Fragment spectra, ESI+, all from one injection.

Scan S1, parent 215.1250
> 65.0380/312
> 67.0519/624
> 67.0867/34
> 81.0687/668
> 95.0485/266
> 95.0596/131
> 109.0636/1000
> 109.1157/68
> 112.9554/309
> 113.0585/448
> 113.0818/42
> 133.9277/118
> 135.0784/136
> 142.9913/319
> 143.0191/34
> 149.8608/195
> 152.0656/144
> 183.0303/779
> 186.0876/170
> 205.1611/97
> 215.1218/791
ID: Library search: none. Formula: undetermined. Low-mass fragments fit 95.0596 C5H7N2+. Retention 10.0 min.

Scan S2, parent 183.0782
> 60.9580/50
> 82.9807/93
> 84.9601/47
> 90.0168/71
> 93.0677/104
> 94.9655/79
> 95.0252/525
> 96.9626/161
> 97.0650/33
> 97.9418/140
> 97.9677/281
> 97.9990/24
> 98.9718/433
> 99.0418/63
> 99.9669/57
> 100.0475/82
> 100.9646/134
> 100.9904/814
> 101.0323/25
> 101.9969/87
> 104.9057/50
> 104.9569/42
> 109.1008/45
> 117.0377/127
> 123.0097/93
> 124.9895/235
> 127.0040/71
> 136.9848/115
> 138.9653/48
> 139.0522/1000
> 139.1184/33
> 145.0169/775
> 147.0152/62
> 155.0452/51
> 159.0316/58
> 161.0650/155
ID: Tentative composition C6H16O4P+. Much of the strong signal is not assigned to this ion. Retention 10.0 min.

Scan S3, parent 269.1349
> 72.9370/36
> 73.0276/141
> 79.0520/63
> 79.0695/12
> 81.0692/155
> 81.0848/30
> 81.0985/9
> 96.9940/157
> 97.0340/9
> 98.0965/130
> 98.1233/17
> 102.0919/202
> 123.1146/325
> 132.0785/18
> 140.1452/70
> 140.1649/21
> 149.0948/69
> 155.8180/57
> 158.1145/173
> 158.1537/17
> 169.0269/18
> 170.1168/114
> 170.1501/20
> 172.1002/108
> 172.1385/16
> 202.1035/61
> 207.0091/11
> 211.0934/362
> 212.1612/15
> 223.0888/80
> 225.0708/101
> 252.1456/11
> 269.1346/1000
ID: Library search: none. Formula: undetermined. Low-mass fragments fit 102.0919 C5H12NO+, 81.0692 C6H9+, 73.0276 C3H5O2+. Retention 10.0 min.

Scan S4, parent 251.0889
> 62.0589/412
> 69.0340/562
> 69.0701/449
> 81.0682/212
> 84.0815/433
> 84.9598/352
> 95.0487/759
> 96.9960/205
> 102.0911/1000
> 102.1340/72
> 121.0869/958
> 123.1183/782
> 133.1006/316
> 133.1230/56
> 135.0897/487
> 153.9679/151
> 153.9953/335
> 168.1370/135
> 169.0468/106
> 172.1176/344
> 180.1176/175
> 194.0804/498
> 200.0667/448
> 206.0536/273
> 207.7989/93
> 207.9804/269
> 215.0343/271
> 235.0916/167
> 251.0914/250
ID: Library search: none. Formula: undetermined. Low-mass fragments fit 133.1006 C10H13+, 69.0701 C5H9+, 69.0340 C4H5O+. Retention 10.0 min.

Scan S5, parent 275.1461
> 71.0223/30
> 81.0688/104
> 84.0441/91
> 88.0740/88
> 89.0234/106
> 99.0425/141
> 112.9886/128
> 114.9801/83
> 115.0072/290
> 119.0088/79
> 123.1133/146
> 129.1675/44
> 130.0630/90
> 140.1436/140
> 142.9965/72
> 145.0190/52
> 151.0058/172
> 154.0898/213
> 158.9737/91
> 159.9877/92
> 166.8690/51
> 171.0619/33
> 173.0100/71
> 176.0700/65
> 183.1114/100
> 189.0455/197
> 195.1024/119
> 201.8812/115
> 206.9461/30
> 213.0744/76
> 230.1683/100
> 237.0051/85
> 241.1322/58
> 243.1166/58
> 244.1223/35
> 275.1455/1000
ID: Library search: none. Formula: undetermined. Low-mass fragments fit 140.1436 C9H18N+, 84.0441 C4H6NO+, 81.0688 C6H9+. Possible markers: 84.0441 (glutamate or glutamine fragment). Retention 10.0 min.

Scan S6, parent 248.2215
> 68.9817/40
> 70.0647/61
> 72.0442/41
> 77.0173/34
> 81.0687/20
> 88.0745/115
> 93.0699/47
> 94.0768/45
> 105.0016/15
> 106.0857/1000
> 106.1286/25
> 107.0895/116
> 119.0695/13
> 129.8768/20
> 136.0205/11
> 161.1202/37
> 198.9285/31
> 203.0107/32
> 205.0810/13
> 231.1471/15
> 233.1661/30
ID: C13H30NO3+; most likely C13H29NO3 as [M+H]+. No structure assigned. This scan alone may not settle the call. Confidence 0.74. Retention 10.0 min.
Annotated peaks: 70.0647: C4H8N+ | 72.0442: C3H6NO+ | 93.0699: C7H9+ | 106.0857: C4H12NO2+

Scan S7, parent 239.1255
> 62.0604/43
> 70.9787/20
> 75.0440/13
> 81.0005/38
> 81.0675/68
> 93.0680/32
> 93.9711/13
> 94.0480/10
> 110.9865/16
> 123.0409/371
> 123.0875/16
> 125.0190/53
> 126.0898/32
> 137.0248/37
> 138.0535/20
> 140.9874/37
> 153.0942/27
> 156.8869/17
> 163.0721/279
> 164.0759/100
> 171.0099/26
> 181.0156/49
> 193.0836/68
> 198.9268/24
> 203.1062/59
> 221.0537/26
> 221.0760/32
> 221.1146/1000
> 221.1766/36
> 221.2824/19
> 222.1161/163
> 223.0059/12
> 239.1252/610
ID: Tentative composition C11H20NaO4+. Confidence 0.82. Retention 10.1 min.
Annotated peaks: 123.0409: C5H8NaO2+ | 163.0721: C8H12NaO2+ loss of C3H8O2 | 193.0836: C9H14NaO3+ loss of C2H6O | 221.1146: C11H18NaO3+ loss of H2O | 239.1252: C11H20NaO4+ precursor

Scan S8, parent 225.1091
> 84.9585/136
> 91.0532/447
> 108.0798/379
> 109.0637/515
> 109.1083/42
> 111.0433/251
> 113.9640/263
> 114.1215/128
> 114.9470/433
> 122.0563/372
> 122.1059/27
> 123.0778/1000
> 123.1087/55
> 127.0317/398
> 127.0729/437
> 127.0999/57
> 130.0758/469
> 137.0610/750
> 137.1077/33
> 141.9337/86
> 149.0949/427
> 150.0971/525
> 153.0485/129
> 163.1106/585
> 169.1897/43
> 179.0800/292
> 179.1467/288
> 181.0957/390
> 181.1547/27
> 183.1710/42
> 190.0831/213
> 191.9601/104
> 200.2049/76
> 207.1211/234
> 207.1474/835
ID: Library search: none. Formula: undetermined. Low-mass fragments fit 108.0798 C7H10N+. Retention 10.1 min.

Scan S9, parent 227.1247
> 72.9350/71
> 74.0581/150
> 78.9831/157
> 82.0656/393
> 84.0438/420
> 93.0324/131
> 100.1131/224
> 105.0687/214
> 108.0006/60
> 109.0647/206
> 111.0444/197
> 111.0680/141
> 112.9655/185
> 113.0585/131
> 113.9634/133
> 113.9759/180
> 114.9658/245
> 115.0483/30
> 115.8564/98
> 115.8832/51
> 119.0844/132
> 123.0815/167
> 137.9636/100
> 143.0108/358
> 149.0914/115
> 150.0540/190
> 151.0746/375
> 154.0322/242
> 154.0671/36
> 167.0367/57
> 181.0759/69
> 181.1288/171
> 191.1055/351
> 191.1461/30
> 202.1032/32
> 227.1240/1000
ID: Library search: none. Formula: undetermined. Low-mass fragments fit 149.0914 C5H13N2O3+, 119.0844 C9H11+. Retention 10.1 min.

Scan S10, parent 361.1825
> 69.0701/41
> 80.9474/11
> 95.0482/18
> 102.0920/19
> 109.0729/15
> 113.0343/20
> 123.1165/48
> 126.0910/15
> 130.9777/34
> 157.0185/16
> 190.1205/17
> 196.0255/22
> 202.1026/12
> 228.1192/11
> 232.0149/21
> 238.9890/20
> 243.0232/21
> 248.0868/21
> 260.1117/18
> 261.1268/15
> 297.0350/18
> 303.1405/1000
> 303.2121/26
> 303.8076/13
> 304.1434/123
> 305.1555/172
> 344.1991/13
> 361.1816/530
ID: Tentative composition C15H30NaO8+. Confidence 0.56. Retention 10.1 min.
Annotated peaks: 69.0701: C5H9+ | 123.1165: C9H15+ | 303.1405: C12H24NaO7+ loss of C3H6O | 305.1555: C12H26NaO7+ loss of C3H4O | 361.1816: C15H30NaO8+ precursor

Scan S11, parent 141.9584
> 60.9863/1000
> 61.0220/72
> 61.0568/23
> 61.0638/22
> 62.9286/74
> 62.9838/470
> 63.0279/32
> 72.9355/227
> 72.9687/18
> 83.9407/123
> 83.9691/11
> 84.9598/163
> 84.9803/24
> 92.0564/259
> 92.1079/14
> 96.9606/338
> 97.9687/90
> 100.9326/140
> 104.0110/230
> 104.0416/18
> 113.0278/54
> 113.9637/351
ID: Reads as inorganic or metal-containing ion. Confidence 0.65. Retention 10.1 min.

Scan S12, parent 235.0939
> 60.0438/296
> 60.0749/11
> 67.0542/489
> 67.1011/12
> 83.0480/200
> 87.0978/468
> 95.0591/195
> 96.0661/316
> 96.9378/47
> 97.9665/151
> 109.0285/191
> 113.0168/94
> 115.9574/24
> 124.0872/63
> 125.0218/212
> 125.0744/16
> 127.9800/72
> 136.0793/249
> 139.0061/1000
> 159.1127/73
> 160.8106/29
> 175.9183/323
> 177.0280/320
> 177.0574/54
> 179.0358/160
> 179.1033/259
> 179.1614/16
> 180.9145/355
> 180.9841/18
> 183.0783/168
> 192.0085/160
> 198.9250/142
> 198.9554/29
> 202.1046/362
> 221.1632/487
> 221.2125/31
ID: Tentative composition C11H16NaO4+. Much of the strong signal is not assigned to this ion. Retention 10.1 min.

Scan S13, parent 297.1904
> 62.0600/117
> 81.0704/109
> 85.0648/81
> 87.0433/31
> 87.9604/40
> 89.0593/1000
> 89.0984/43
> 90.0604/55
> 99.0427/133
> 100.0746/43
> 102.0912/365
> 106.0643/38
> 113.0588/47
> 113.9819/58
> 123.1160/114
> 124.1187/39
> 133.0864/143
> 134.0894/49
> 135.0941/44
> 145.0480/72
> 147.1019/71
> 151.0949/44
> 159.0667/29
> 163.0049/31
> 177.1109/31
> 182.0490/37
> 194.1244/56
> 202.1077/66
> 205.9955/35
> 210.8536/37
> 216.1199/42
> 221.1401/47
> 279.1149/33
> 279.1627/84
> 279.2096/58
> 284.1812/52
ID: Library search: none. Formula: undetermined. Low-mass fragments fit 147.1019 C7H15O3+, 133.0864 C6H13O3+, 89.0593 C4H9O2+, 85.0648 C5H9O+, 81.0704 C6H9+, 62.0600 C2H8NO+. Possible markers: 89.0593 (polyethylene glycol unit). Retention 10.2 min.

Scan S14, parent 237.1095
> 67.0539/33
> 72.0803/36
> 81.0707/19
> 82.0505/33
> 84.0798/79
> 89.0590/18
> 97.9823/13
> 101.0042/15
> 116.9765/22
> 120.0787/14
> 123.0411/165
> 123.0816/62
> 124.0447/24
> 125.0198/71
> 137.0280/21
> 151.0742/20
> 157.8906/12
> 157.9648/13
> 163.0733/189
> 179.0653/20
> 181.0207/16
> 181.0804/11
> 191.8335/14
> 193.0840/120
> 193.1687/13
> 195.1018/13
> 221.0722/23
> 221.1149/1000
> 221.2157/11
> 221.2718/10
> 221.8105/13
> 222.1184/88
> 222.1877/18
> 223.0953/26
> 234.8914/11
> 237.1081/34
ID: Tentative composition C11H18NaO4+. Retention 10.2 min.

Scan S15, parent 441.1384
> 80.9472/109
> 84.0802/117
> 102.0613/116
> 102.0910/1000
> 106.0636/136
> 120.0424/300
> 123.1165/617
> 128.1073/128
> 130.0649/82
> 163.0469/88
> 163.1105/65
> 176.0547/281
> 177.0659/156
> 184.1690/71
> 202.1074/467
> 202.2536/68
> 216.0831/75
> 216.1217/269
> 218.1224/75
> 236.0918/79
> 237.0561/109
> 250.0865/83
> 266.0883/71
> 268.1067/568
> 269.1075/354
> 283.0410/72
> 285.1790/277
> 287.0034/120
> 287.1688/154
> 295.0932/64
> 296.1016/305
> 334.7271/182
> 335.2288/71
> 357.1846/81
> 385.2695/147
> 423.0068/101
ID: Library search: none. Ranked ion formulas (unconfirmed): C17H27N2NaO8P+ (score 0.10, explains 82%). Low-mass fragments fit 130.0649 C9H8N+, 128.1073 C7H14NO+, 123.1165 C9H15+, 84.0802 C5H10N+. Retention 10.2 min.

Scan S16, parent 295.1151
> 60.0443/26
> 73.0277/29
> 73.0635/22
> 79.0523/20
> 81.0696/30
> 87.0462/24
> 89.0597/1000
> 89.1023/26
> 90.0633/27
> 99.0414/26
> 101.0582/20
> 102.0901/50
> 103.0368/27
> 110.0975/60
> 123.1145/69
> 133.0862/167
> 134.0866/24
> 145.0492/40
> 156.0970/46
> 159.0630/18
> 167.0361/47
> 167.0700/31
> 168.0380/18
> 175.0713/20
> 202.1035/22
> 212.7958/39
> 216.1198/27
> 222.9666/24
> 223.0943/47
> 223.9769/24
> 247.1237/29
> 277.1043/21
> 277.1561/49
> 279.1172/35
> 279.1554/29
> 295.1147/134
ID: Tentative composition C13H20NaO6+. Confidence 0.65. Retention 10.2 min.
Annotated peaks: 89.0597: C4H9O2+ | 133.0862: C6H13O3+ | 223.0943: C10H16NaO4+ loss of C3H4O2 | 295.1147: C13H20NaO6+ precursor

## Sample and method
Sample origin: Homo sapiens
Instrument: 6540 Q-TOF LC/MS
Study design: Human MAIT cells from healthy donors were stimulated for 16 h with cytokines (IL-12/IL-18), anti-CD3/CD28 antibodies or both, and compared with unstimulated cells. The study asks how TCR-dependent and TCR-independent stimulation change the intracellular metabolome.
Material: MAIT cells (CD161+ TCR Va7.2+), intracellular extract
Treatment: unstimulated control
Time: 16 h
Dataset: Metabolomics Workbench ST001653 - GNPS Mucosal-Associated-Invariant-T (MAIT) cells stimulated with IL-12/IL-12, anti-CD3/CD28 or both for 16 hours
Tags: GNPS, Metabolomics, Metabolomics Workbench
